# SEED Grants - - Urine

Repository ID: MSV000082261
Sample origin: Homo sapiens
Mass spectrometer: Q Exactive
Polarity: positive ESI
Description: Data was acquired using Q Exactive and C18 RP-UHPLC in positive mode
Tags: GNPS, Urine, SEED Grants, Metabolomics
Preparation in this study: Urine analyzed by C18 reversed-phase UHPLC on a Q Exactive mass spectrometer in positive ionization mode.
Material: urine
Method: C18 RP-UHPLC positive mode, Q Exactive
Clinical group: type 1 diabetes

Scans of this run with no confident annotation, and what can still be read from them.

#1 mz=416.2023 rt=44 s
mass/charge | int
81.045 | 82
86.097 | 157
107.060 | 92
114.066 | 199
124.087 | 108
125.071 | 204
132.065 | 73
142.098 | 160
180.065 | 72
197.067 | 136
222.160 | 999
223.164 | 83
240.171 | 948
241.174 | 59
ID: C18H30N3O8+; most likely C18H29N3O8 as [M+H]+. No structure assigned.
Ranked candidates for C18H29N3O8 [M+H]+: CCCCCC(=O)NC(COC1OC(C(=O)O)C(O)C(O)C1O)Cc1cnc[nH]1 (in silico): 0.12; not listed: 0.88
Assigned peaks: 81.045 C4H5N2+; 86.097 C5H12N+; 107.060 C6H7N2+; 114.066 C4H8N3O+; 124.087 C6H10N3+; 125.071 C6H9N2O+; 132.065 C5H10NO3+; 142.098 C6H12N3O+; 180.065 C9H10NO3+; 197.067 C9H11NO4+•; 222.160 C12H20N3O+; 240.171 C12H22N3O2+

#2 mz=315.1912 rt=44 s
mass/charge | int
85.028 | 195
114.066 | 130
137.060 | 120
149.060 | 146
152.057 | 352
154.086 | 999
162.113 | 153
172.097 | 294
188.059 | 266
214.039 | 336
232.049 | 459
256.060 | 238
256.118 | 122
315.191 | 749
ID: Mass differences fit C3H9N to 256.118. By mass alone: 172.097 C8H14NO3+, 162.113 C7H16NO3+, 154.086 C8H12NO2+, 114.066 C4H8N3O+, 85.028 C4H5O2+.

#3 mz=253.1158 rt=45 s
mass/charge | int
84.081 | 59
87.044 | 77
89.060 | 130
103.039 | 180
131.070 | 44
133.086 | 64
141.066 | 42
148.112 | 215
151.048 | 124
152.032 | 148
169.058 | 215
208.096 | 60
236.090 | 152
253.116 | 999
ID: [M+Na]+ of C10H18N2O4; probably valerylglutamine, CCCCC(=O)NC(CCC(N)=O)C(=O)O or a near isomer. Likely class: Carboxylic acids and derivatives.
Ranked candidates for C10H18N2O4 [M+Na]+: valerylglutamine, CCCCC(=O)NC(CCC(N)=O)C(=O)O: 0.26; isovalerylglutamine, CC(C)CC(=O)NC(CCC(N)=O)C(=O)O: 0.11; not listed: 0.63
Assigned peaks: 84.081 C5H10N+; 87.044 C4H7O2+; 89.060 C4H9O2+; 103.039 C4H7O3+; 131.070 C6H11O3+; 133.086 C6H13O3+; 141.066 C6H9N2O2+; 151.048 C5H8N2NaO2+; 152.032 C5H7NNaO3+; 169.058 C5H10N2NaO3+ (loss of C5H8O); 236.090 C10H15NNaO4+ (loss of NH3); 253.116 C10H18N2NaO4+ precursor

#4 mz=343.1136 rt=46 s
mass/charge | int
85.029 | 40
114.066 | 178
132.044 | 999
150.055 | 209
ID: C14H19N2O8+; most likely C14H15NO8 as [M+NH4]+. No structure assigned. Likely class: Organooxygen compounds.
Ranked candidates for C14H15NO8 [M+NH4]+: O=C1Nc2ccccc2C1OC1OC(C(=O)O)C(O)C(O)C1O (in silico): 0.15; not listed: 0.85
Assigned peaks: 85.029 C4H5O2+; 132.044 C8H6NO+; 150.055 C8H8NO2+

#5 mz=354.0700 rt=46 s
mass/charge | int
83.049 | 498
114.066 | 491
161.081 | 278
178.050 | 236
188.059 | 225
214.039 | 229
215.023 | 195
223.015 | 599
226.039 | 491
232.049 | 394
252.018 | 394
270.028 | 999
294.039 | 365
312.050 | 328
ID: Reads as metal adduct ion.

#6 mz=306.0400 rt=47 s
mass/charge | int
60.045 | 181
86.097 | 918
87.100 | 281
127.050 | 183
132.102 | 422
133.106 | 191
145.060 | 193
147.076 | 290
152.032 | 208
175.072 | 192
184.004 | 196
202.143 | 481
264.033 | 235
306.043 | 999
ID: By mass alone: 147.076 C5H11N2O3+, 145.060 C5H9N2O3+, 127.050 C5H7N2O2+, 86.097 C5H12N+, 60.045 C2H6NO+.

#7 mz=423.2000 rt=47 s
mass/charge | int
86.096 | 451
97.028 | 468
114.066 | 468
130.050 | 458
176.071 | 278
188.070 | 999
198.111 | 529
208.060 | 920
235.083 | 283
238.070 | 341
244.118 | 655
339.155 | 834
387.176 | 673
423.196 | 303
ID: By mass alone: 130.050 C5H8NO3+, 114.066 C4H8N3O+, 97.028 C5H5O2+, 86.096 C5H12N+.

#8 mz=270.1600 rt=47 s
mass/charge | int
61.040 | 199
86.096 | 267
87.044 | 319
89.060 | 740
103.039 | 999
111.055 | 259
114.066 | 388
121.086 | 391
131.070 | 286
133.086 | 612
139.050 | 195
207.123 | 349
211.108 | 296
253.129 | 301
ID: By mass alone: 114.066 C4H8N3O+, 111.055 C5H7N2O+, 86.096 C5H12N+.

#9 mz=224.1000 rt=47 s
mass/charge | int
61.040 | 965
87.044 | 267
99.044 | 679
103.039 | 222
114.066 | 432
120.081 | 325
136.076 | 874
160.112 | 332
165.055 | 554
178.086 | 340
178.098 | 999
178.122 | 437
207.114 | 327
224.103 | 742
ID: By mass alone: 114.066 C4H8N3O+, 103.039 C4H7O3+, 99.044 C5H7O2+, 87.044 C4H7O2+.

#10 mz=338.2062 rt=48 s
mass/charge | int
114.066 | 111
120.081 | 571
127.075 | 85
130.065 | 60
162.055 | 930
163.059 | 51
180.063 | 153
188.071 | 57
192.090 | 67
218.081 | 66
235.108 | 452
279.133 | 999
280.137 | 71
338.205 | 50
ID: Tentative formulas, best first: C17H28N3O4+ 0.08. Mass differences fit C3H9N to 279.133. By mass alone: 130.065 C9H8N+, 127.075 C7H11O2+, 120.081 C8H10N+, 114.066 C4H8N3O+.

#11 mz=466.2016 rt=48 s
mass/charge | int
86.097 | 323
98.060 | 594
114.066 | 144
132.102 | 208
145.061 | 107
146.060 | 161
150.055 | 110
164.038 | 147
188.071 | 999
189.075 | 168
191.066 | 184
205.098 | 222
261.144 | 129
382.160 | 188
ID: Ion formula probably C18H32N3O11+. This scan alone may not settle the call.
Assigned peaks: 86.097 C5H12N+; 98.060 C5H8NO+; 114.066 C4H8N3O+; 132.102 C6H14NO2+; 145.061 C5H9N2O3+; 146.060 C9H8NO+; 150.055 C8H8NO2+; 188.071 C11H10NO2+; 191.066 C6H11N2O5+; 205.098 C11H13N2O2+; 261.144 C11H21N2O5+; 382.160 C17H24N3O7+ (loss of CH8O4)

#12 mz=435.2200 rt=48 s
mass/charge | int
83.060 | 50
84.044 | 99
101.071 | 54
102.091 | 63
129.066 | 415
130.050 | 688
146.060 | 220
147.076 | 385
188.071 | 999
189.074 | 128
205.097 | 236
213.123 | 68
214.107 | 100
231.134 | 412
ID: By mass alone: 147.076 C5H11N2O3+, 130.050 C5H8NO3+, 129.066 C5H9N2O2+, 102.091 C5H12NO+, 101.071 C4H9N2O+, 84.044 C4H6NO+, 83.060 C4H7N2+.

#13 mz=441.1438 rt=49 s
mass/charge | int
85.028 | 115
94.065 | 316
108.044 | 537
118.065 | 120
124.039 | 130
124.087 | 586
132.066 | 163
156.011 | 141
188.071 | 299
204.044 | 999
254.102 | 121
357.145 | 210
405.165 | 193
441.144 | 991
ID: Tentatively Cc1cc(C)nc(NS(=O)(=O)c2ccc(NC3OC(CO)C(O)C(O)C3O)cc2)n1 (C18H24N4O7S, [M+H]+).
Ranked candidates for C18H24N4O7S [M+H]+: Cc1cc(C)nc(NS(=O)(=O)c2ccc(NC3OC(CO)C(O)C(O)C3O)cc2)n1: 0.70; not listed: 0.30
Assigned peaks: 85.028 C4H5O2+; 94.065 C6H8N+; 108.044 C6H6NO+; 118.065 C8H8N+; 124.039 C6H6NO2+; 124.087 C6H10N3+; 132.066 C5H10NO3+; 156.011 C6H6NO2S+; 188.071 C11H10NO2+; 254.102 C12H16NO5+; 441.144 C18H25N4O7S+ precursor

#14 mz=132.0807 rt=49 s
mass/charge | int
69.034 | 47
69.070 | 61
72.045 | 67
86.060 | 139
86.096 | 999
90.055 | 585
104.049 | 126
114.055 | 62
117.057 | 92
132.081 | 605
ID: Ion formula probably C9H10N+. Some main peaks are unassigned, so the spectrum may be mixed.

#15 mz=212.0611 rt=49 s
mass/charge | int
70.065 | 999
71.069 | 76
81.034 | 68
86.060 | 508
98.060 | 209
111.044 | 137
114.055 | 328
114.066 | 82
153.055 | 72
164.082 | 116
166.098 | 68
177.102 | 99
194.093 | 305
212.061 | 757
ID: Not annotated.

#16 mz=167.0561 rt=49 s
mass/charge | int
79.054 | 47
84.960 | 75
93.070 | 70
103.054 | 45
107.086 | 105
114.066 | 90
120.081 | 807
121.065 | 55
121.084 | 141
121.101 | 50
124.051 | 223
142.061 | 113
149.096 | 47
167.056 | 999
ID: C6H7N4O2+; most likely C6H6N4O2 as [M+H]+. No structure assigned.

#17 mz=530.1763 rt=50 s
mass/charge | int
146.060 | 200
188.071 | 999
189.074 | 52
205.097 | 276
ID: Tentative formulas, best first: C25H28N3O10+ 0.31.

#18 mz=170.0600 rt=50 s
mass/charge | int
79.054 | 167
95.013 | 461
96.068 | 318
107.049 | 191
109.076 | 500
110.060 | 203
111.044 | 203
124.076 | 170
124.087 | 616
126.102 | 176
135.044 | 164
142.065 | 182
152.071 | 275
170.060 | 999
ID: Ion formula C11H8NO+; adduct and structure open. Another ion of the same compound would help confirm this. Some main peaks are unassigned, so the spectrum may be mixed.

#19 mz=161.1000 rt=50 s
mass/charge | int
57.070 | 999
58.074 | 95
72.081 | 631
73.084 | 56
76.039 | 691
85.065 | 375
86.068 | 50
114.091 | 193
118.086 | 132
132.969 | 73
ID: C7H14NO3+; most likely C7H13NO3 as [M+H]+. No structure assigned. Likely class: Carboxylic acids and derivatives. What was isolated is the M+1 isotope of that ion.

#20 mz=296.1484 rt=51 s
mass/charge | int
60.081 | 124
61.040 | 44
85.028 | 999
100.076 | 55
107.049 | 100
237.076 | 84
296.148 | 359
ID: C15H22NO5+; most likely C15H21NO5 as [M+H]+. No structure assigned.
Ranked candidates for C15H21NO5 [M+H]+: 4-hydroxyphenylacetoylcarnitine, C[N+](C)(C)CC(CC(=O)[O-])OC(=O)Cc1ccc(O)cc1: 0.26; not listed: 0.74
Assigned peaks: 60.081 C3H10N+; 85.028 C4H5O2+; 100.076 C5H10NO+; 107.049 C7H7O+; 237.076 C12H13O5+ (loss of C3H9N); 296.148 C15H22NO5+ precursor

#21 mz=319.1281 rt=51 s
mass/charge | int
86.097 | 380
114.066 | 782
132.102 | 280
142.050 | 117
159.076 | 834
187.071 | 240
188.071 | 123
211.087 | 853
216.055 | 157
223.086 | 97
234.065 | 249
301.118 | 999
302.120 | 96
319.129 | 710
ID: Ion formula probably C16H19N2O5+.
Assigned peaks: 86.097 C5H12N+; 132.102 C6H14NO2+; 142.050 C6H8NO3+; 159.076 C6H11N2O3+; 187.071 C7H11N2O4+; 188.071 C11H10NO2+; 211.087 C13H11N2O+; 223.086 C14H11N2O+ (loss of C2H8O4); 301.118 C16H17N2O4+ (loss of H2O); 319.129 C16H19N2O5+ precursor

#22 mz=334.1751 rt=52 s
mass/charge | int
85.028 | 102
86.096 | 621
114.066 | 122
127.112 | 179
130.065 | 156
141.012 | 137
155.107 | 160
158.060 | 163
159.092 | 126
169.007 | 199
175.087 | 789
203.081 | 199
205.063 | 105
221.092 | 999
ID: Likely calcium adduct ion: CaC11H31N2O5Na+.

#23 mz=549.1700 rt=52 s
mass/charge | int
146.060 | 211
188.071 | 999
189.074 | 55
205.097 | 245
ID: Not annotated.

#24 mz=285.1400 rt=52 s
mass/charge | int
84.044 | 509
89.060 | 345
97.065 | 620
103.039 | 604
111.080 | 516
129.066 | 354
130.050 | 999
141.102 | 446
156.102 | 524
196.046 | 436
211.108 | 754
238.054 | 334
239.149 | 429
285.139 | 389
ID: By mass alone: 156.102 C8H14NO2+, 141.102 C7H13N2O+, 129.066 C5H9N2O2+, 84.044 C4H6NO+.

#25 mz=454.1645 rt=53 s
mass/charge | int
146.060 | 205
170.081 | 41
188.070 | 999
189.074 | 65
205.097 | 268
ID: Tentative formulas, best first: C20H28N3O7S+ 0.25.

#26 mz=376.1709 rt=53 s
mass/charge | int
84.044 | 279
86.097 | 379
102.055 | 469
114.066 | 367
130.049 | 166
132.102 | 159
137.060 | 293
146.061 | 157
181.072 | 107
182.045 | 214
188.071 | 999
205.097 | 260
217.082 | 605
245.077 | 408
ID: Tentatively Leu-Asp-Glu, CC(C)CC(N)C(=O)NC(CC(=O)O)C(=O)NC(CCC(=O)O)C(=O)O or a related isomer (C15H25N3O8, [M+H]+). Likely class: Polypeptides.
Assigned peaks: 84.044 C4H6NO+; 86.097 C5H12N+; 102.055 C4H8NO2+; 114.066 C4H8N3O+; 130.049 C5H8NO3+; 132.102 C6H14NO2+; 137.060 C8H9O2+; 146.061 C9H8NO+; 182.045 C8H8NO4+; 188.071 C11H10NO2+; 205.097 C11H13N2O2+; 217.082 C8H13N2O5+; 245.077 C9H13N2O6+

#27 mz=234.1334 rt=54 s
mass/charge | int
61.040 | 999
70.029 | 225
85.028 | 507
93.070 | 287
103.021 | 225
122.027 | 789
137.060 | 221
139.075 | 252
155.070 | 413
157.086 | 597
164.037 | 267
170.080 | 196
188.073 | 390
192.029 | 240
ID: Ion formula C10H20NO5+; adduct and structure open. This scan alone may not settle the call.
Assigned peaks: 85.028 C4H5O2+; 93.070 C7H9+; 137.060 C8H9O2+ (loss of C2H11NO3); 139.075 C8H11O2+ (loss of C2H9NO3); 155.070 C8H11O3+ (loss of C2H9NO2); 157.086 C8H13O3+ (loss of C2H7NO2); 170.080 C8H12NO3+ (loss of C2H8O2)

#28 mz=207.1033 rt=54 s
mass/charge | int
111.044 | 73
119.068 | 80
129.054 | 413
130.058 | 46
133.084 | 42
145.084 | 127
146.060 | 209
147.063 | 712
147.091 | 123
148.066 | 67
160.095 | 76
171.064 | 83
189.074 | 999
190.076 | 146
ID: By mass alone: 129.054 C6H9O3+, 111.044 C6H7O2+.

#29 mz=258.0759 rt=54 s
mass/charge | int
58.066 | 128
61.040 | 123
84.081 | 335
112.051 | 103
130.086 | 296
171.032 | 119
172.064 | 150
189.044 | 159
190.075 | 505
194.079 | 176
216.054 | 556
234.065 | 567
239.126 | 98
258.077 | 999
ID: Ion formula probably C9H17NNaO4S+. Another ion of the same compound would help confirm this.
